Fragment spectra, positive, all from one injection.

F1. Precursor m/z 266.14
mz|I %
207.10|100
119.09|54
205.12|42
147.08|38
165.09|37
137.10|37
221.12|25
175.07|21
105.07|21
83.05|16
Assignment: Tentative composition C14H20NO4+. Confidence 0.62. Eluted at 2.6 min.

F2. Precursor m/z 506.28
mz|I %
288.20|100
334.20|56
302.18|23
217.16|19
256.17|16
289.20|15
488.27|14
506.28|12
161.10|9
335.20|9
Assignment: C27H40NO8+; most likely C27H39NO8 as [M+H]+. No structure assigned. Class: Carboxylic acids and derivatives. Confidence 0.84. Eluted at 3.1 min.
Ranked candidates for C27H39NO8 [M+H]+: COC1C2=C(C(=O)N(C(C)C(=O)O)C2)C2(C)CCCC(C)(C)C2C1OC(=O)C=CC=CC(O)C(C)O (in silico) 0.20; CC=CC(O)C(O)C=CC(=O)OC1C(OC)C2=C(C(=O)N(C(C)C(=O)O)C2)C2(C)CCCC(C)(C)C12 (in silico) 0.03; other 0.77

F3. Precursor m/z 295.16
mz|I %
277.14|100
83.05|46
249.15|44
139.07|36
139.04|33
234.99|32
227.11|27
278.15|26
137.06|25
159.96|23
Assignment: Tentative composition C16H23O5+. Confidence 0.81. Eluted at 3.1 min.

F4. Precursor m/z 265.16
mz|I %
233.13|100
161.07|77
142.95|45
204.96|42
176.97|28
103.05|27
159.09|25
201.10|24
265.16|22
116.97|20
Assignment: C14H21N2O3+; most likely C14H20N2O3 as [M+H]+. No structure assigned. Class: Carboxylic acids and derivatives. This scan alone may not settle the call. Confidence 0.82. Eluted at 2.2 min.

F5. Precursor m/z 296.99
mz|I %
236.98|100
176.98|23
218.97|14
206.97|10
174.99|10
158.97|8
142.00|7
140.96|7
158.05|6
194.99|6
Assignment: Reads as inorganic or metal-containing ion. Confidence 0.80. Eluted at 0.9 min.

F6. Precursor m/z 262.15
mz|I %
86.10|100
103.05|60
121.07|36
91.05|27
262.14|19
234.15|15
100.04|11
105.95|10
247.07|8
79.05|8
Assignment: C15H20NO3+; most likely C15H19NO3 as [M+H]+. No structure assigned. Class: Carboxylic acids and derivatives. Confidence 0.80. Eluted at 3.1 min.

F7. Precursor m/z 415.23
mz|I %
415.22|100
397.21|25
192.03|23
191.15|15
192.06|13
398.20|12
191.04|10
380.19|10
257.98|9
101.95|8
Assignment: Tentatively CCC1CN2CCC3(C(=O)Nc4cccc(OC)c43)C2CC1C(=COC)C(=O)OC (C23H30N2O5, [M+H]+). This scan alone may not settle the call. Confidence 0.51. Eluted at 2.7 min.
Ranked candidates for C23H30N2O5 [M+H]+: CCC1CN2CCC3(C(=O)Nc4cccc(OC)c43)C2CC1C(=COC)C(=O)OC 0.51; CCC1CN2CCC3(Nc4cccc(OC)c4C3=O)C2CC1C(=COC)C(=O)OC 0.04; other 0.45

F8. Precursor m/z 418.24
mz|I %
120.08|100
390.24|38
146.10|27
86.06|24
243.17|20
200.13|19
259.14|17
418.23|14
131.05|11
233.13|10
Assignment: C22H32N3O5+; most likely C22H31N3O5 as [M+H]+. No structure assigned. Class: Carboxylic acids and derivatives. Confidence 0.71. Eluted at 3.1 min.

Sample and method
Acquired on: Maxis II HD Bruker q-TOF
This injection: run type: standard
Dataset: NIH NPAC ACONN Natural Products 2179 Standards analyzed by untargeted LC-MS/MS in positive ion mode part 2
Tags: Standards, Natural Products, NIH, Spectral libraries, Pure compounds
